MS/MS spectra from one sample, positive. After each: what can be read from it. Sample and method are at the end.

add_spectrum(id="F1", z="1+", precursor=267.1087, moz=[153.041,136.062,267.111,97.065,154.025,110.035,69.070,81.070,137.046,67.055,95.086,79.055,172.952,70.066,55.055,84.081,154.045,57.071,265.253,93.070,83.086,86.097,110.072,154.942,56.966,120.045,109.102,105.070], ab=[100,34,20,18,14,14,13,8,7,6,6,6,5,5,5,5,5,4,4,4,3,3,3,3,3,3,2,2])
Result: Ion C11H15N4O4+, likely [M+H]+ of C11H14N4O4; structure open. Estimated probability 0.72. Retention time: 1.6 min.

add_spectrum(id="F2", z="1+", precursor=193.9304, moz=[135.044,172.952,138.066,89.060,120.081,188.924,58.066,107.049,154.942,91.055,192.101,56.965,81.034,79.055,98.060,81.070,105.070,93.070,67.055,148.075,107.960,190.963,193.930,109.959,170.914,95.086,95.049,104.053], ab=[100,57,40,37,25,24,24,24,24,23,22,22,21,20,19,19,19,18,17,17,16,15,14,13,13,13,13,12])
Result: No confident match or formula. Retention time: 1.7 min.

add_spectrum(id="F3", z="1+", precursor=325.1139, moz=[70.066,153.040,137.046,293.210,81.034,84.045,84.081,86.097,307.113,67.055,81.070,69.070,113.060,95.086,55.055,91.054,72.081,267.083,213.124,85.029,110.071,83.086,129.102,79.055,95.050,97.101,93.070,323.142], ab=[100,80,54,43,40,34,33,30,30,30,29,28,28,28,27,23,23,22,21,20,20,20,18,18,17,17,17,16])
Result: Small ions: 84.045 C4H6NO+, 81.034 C5H5O+, 70.066 C4H8N+. Often a marker: 84.045 (glutamate or glutamine fragment), 70.066 (proline immonium); isomers are possible. Tentative formulas, best first: C13H17N4O6+, score 0.21. Retention time: 1.7 min.

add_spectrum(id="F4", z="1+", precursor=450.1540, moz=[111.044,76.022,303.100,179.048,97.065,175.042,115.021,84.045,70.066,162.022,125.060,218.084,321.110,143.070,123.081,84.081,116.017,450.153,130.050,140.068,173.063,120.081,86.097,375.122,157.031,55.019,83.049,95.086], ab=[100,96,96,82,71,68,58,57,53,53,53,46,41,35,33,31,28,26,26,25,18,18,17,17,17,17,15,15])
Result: Neutral losses: C2H5NO2 to 375.122. Small ions: 97.065 C6H9O+, 84.045 C4H6NO+, 70.066 C4H8N+. Often a marker: 84.045 (glutamate or glutamine fragment), 70.066 (proline immonium); isomers are possible. Retention time: 1.7 min.

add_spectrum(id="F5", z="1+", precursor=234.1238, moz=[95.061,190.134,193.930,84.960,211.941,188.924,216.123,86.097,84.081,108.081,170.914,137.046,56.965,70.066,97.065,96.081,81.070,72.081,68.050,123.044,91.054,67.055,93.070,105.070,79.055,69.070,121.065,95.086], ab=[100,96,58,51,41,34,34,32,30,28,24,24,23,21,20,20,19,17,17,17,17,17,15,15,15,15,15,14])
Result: Neutral losses: CO2 to 190.134. Small ions: 95.061 C5H7N2+, 86.097 C5H12N+, 84.081 C5H10N+. Often a marker: 86.097 (leucine or isoleucine immonium), 84.081 (lysine or pipecolate immonium); isomers are possible. Retention time: 1.8 min.

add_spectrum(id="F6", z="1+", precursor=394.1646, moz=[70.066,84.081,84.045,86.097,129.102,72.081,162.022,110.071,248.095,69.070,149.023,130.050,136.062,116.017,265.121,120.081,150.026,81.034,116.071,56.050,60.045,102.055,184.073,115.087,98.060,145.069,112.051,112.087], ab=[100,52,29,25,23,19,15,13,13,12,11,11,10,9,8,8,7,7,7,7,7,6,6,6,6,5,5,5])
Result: Small ions: 84.081 C5H10N+, 84.045 C4H6NO+, 70.066 C4H8N+. Often a marker: 84.081 (lysine or pipecolate immonium), 84.045 (glutamate or glutamine fragment), 70.066 (proline immonium); isomers are possible. Tentative formulas, best first: C15H28N3O7S+, score 0.14. Retention time: 2.0 min.

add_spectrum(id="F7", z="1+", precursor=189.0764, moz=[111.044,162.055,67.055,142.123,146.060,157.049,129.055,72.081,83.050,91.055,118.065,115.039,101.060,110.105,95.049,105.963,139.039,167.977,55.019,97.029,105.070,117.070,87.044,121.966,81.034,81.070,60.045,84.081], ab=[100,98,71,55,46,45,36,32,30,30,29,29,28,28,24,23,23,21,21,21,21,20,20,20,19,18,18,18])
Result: Small ions: 118.065 C8H8N+, 83.050 C5H7O+, 67.055 C5H7+. Retention time: 2.0 min.

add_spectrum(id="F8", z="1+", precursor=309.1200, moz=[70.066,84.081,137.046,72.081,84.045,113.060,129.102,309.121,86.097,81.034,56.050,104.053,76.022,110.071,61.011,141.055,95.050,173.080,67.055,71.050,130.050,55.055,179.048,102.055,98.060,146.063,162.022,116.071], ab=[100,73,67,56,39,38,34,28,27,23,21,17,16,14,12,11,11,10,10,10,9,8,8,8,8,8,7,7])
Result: Small ions: 84.081 C5H10N+, 72.081 C4H10N+, 70.066 C4H8N+. Often a marker: 84.081 (lysine or pipecolate immonium), 70.066 (proline immonium); isomers are possible. Retention time: 2.0 min.

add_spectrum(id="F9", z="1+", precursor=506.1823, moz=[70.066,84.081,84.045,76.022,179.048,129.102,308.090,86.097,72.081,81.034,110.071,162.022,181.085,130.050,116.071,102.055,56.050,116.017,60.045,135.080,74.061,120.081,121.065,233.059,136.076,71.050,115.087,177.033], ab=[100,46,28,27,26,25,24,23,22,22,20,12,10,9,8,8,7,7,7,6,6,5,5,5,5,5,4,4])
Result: Small ions: 84.081 C5H10N+, 84.045 C4H6NO+, 70.066 C4H8N+. Often a marker: 84.081 (lysine or pipecolate immonium), 84.045 (glutamate or glutamine fragment), 70.066 (proline immonium); isomers are possible. Retention time: 2.1 min.

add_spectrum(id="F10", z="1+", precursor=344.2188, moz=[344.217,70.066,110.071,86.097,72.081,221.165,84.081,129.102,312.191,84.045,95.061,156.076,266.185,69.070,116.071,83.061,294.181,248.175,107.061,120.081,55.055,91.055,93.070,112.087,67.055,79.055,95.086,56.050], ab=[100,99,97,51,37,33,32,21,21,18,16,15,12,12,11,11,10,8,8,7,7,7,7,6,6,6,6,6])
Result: Small ions: 110.071 C5H8N3+, 86.097 C5H12N+, 70.066 C4H8N+. Often a marker: 110.071 (histidine immonium), 86.097 (leucine or isoleucine immonium), 70.066 (proline immonium); isomers are possible. Tentative formulas, best first: C16H30N3O5+, score 0.32. Retention time: 2.1 min.

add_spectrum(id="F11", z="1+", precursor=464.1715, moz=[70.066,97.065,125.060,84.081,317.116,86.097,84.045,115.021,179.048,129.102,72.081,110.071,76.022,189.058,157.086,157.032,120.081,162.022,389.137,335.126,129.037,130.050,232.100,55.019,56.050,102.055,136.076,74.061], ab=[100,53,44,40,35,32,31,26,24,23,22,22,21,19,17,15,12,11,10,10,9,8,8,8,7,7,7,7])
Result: Tentative composition C18H30N3O9S+. Estimated probability 0.69. Retention time: 2.2 min.

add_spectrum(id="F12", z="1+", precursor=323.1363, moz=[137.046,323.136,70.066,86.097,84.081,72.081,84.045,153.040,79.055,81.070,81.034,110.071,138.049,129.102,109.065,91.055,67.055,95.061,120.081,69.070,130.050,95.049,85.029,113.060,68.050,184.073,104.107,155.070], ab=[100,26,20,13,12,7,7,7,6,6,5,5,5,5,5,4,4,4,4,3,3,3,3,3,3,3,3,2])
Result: Small ions: 86.097 C5H12N+, 84.081 C5H10N+, 70.066 C4H8N+. Often a marker: 70.066 (proline immonium); isomers are possible. Tentative formulas, best first: C14H19N4O5+, score 0.11. Retention time: 2.2 min.

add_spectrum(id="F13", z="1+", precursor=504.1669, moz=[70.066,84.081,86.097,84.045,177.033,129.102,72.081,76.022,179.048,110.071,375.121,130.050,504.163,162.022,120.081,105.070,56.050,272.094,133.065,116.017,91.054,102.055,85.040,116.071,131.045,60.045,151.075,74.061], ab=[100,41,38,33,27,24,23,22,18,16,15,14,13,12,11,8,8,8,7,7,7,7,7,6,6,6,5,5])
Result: Small ions: 86.097 C5H12N+, 84.081 C5H10N+, 70.066 C4H8N+. Often a marker: 84.081 (lysine or pipecolate immonium), 70.066 (proline immonium); isomers are possible. Retention time: 2.2 min.

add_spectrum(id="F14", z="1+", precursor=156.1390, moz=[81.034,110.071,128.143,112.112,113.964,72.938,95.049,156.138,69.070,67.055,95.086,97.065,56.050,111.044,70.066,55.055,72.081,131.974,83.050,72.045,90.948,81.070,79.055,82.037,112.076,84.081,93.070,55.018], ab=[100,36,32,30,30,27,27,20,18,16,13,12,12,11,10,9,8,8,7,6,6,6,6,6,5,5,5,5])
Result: Neutral losses: C3H9N to 97.065. Small ions: 128.143 C8H18N+, 112.112 C7H14N+, 69.070 C5H9+. Retention time: 2.2 min.

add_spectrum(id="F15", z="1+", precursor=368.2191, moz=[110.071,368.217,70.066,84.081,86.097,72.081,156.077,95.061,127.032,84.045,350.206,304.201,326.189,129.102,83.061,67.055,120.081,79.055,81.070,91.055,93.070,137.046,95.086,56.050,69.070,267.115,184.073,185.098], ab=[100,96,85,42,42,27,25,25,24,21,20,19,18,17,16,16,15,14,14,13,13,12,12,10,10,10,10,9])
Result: Small ions: 110.071 C5H8N3+, 84.081 C5H10N+, 70.066 C4H8N+. Often a marker: 110.071 (histidine immonium), 84.081 (lysine or pipecolate immonium), 70.066 (proline immonium); isomers are possible. Tentative formulas, best first: C18H30N3O5+, score 0.29. Retention time: 2.2 min.

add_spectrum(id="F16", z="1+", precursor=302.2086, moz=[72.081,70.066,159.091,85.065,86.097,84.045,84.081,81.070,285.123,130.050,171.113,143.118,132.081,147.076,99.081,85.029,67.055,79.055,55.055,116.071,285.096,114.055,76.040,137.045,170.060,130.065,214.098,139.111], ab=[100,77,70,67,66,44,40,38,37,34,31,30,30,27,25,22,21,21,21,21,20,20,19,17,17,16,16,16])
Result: Tentative composition C14H28N3O4+. A better scan would help confirm this. Estimated probability 0.64. Retention time: 2.2 min.
Chance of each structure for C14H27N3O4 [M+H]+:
0.10 Ala-Val-Ile, CCC(C)C(NC(=O)C(NC(=O)C(C)N)C(C)C)C(=O)O
0.07 Ala-Val-Leu, CC(C)CC(NC(=O)C(NC(=O)C(C)N)C(C)C)C(=O)O
0.83 something else

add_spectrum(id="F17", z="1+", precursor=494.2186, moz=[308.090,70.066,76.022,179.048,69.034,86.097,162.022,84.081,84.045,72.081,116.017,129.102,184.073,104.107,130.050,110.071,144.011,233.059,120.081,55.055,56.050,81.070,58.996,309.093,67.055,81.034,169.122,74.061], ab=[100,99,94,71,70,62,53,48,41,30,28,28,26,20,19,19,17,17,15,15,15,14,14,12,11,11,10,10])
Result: Small ions: 86.097 C5H12N+, 70.066 C4H8N+, 69.034 C4H5O+. Often a marker: 70.066 (proline immonium); isomers are possible. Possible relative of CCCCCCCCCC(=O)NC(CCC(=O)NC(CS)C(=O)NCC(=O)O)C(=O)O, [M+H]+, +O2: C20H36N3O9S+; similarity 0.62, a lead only. Retention time: 2.3 min.

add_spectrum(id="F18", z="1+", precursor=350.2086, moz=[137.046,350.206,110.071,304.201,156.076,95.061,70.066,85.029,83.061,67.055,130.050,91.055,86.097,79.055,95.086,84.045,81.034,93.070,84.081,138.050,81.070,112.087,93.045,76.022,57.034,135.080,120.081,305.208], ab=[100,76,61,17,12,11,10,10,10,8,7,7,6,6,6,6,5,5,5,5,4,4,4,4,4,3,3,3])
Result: Small ions: 156.076 C6H10N3O2+, 110.071 C5H8N3+, 95.061 C5H7N2+. Often a marker: 110.071 (histidine immonium); isomers are possible. Retention time: 2.3 min.

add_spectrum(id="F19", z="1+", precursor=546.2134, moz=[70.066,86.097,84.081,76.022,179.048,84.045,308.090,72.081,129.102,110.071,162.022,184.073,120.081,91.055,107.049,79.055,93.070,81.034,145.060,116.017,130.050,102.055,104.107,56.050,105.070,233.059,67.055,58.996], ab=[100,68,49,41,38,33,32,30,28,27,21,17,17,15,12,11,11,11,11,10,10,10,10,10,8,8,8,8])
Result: Small ions: 86.097 C5H12N+, 84.081 C5H10N+, 70.066 C4H8N+. Often a marker: 84.081 (lysine or pipecolate immonium), 70.066 (proline immonium); isomers are possible. Retention time: 2.3 min.

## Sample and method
Organism or sample type: Mus musculus
MS platform: Q Exactive Plus
Material: liver
Health: acute Chagas disease
Method: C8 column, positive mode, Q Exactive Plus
Treatment: infected, benznidazole
Strain: C3H/HeJ
Time: 17 days after infection
Data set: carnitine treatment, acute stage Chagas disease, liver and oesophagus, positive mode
